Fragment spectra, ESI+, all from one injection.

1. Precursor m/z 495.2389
205.067 3
219.102 3
224.059 3
329.155 3
335.191 3
335.264 3
351.167 13
353.203 6
374.186 3
391.212 4
397.272 100 C24H38NaO3+ (loss of H2O4S)
398.230 4
398.275 29
399.278 8
441.275 3
463.699 3
480.307 3
Call: C24H40NaO7S+; most likely C24H40O7S as [M+Na]+. No structure assigned. (p = 0.80). Eluted at 5.6 min.

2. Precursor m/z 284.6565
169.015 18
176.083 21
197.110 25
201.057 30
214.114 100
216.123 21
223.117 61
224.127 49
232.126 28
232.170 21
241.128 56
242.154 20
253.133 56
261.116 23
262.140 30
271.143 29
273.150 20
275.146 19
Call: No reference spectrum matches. No formula scored well. Eluted at 5.6 min.

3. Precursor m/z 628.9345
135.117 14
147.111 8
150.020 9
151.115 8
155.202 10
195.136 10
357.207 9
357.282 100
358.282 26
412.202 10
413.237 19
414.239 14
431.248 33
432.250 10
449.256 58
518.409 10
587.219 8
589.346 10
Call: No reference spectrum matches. No formula scored well. By mass alone: 135.117 C10H15+. Eluted at 5.9 min.

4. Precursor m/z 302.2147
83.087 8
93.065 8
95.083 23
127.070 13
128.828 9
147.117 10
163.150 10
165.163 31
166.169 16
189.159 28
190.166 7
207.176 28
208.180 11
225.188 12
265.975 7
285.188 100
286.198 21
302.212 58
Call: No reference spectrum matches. No formula scored well. Mass differences fit NH3 to 285.188. By mass alone: 165.163 C12H21+. Eluted at 6.0 min.

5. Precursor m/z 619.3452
148.070 10
164.078 5
202.081 52
203.089 4
313.153 33
314.061 5
315.165 66
316.165 9
317.179 7 C11H26N4NaO5+
327.170 23
328.171 7
369.007 5
400.229 6
466.206 5
473.421 5
558.024 5
617.344 25
619.347 100
Call: Likely Stercobilinogen, CCC1C(=O)NC(Cc2[nH]c(Cc3[nH]c(CC4NC(=O)C(C)C4CC)c(C)c3CCC(=O)O)c(CCC(=O)O)c2C)C1C (C33H48N4O6, [M+Na]+). This scan alone may not settle the call. (p = 0.72). Eluted at 6.0 min.
Ranked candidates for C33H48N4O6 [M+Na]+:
  Stercobilinogen, CCC1C(=O)NC(Cc2[nH]c(Cc3[nH]c(CC4NC(=O)C(C)C4CC)c(C)c3CCC(=O)O)c(CCC(=O)O)c2C)C1C: 0.72
  something else: 0.28

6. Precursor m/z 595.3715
146.059 12 C9H8NO+
188.071 52 C11H10NO2+
199.151 13
205.095 42
209.126 14
227.141 12
279.232 13 C18H31O2+
305.182 14
319.245 14
337.254 28 C24H33O+
541.340 100 C35H45N2O3+ (loss of 3 H2O)
542.348 25 C32H48NO6+ (loss of C3H3N)
559.353 60 C35H47N2O4+ (loss of 2 H2O)
560.352 25
577.364 66 C35H49N2O5+ (loss of H2O)
578.376 25
593.330 17
595.372 78 C35H51N2O6+ (precursor)
Call: Tentatively Trp-CA, CC(CCC(=O)NC(Cc1c[nH]c2ccccc12)C(=O)O)C1CCC2C3C(O)CC4CC(O)CCC4(C)C3CC(O)C12C (C35H50N2O6, [M+H]+). Class: Steroids and steroid derivatives. (p = 0.66). Eluted at 6.2 min.
Ranked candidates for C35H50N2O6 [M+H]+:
  Trp-CA, CC(CCC(=O)NC(Cc1c[nH]c2ccccc12)C(=O)O)C1CCC2C3C(O)CC4CC(O)CCC4(C)C3CC(O)C12C: 0.66
  CC(CCC(=O)n1cc(CC(N)C(=O)O)c2ccccc21)C1CCC2C3C(O)CC4CC(O)CCC4(C)C3CC(O)C12C: 0.04
  something else: 0.30

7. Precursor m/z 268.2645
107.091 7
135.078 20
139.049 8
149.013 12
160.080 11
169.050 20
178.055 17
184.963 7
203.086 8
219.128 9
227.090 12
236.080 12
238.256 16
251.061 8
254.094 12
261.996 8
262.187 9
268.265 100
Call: Ion formula probably C17H34NO+. This scan alone may not settle the call. Eluted at 6.5 min.

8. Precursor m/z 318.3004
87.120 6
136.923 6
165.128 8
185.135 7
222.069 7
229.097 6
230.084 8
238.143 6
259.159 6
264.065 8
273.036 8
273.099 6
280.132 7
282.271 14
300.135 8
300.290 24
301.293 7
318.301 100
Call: Ion formula probably C18H40NO3+. Eluted at 6.6 min.

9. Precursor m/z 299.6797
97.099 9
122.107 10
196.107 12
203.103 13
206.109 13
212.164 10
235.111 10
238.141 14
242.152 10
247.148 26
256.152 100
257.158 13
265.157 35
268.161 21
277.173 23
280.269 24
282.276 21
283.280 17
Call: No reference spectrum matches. No formula scored well. Eluted at 6.6 min.

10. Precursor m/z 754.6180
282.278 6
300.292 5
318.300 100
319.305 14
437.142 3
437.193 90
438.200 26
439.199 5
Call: Ion formula probably C44H84NO8+. This scan alone may not settle the call. Some main peaks are unassigned, so the spectrum may be mixed. Eluted at 6.6 min.

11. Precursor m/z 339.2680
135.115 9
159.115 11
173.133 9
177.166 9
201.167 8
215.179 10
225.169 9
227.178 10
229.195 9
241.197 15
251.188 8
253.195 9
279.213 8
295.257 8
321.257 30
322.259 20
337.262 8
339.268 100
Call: Ion formula probably C24H35O+. Eluted at 6.9 min.

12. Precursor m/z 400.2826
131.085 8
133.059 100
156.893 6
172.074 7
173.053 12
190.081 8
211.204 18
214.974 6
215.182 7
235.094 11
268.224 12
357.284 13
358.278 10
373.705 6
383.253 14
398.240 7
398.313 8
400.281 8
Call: Ion formula probably C20H38N3O5+. This scan alone may not settle the call. Eluted at 6.9 min.

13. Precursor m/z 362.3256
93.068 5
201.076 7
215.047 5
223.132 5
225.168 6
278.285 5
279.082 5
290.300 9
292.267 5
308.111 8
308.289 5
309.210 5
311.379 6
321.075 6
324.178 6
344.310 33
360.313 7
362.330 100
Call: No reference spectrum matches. No formula scored well. Eluted at 7.0 min.

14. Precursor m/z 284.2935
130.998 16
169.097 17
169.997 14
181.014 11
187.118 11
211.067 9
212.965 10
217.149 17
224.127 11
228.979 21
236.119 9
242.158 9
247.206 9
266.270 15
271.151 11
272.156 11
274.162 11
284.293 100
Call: Ion formula probably C18H38NO+. This scan alone may not settle the call. Some main peaks are unassigned, so the spectrum may be mixed. Eluted at 7.2 min.

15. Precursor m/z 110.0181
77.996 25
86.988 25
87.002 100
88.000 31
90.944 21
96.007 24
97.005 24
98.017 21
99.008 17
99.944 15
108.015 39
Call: Probably not a sample metabolite as such: magnesium adduct ion, MgC2H7O2Na+. (p = 0.81). Eluted at 7.2 min.

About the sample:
Organism: Mus musculus
MS platform: maXis
Preparation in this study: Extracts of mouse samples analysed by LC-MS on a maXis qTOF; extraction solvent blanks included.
Genotype: Iga knockout
Model: MUP-uPA
Dataset: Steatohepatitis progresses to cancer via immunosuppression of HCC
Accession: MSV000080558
